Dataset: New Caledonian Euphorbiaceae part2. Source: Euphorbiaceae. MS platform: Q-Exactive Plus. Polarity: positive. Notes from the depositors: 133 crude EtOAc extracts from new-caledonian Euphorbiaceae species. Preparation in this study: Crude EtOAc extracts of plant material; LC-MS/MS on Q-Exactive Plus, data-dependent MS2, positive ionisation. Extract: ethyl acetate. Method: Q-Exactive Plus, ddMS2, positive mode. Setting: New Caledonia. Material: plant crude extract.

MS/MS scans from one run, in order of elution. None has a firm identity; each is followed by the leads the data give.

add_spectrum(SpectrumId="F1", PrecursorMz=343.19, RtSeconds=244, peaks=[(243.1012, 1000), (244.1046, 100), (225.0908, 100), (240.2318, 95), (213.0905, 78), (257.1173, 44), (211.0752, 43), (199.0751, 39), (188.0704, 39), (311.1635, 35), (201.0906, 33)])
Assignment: No formula scored well. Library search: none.

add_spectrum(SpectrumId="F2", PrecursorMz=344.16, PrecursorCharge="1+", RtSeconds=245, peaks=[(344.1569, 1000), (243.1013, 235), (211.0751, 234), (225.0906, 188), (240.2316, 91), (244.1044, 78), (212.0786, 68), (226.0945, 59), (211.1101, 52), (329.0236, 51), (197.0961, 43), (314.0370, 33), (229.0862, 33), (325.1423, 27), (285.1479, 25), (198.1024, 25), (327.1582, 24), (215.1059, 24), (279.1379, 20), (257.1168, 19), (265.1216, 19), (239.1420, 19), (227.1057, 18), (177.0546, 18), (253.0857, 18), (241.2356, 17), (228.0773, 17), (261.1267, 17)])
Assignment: No formula scored well. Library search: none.

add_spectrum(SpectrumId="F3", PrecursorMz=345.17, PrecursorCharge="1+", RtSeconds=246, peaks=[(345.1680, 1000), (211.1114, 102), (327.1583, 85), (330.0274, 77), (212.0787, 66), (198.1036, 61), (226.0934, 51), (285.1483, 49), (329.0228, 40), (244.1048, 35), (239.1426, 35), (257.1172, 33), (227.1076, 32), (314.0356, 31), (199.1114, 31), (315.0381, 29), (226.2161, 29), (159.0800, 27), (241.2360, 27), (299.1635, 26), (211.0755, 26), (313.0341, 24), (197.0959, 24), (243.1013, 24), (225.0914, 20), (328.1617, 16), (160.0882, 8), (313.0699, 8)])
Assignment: No formula scored well. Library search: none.
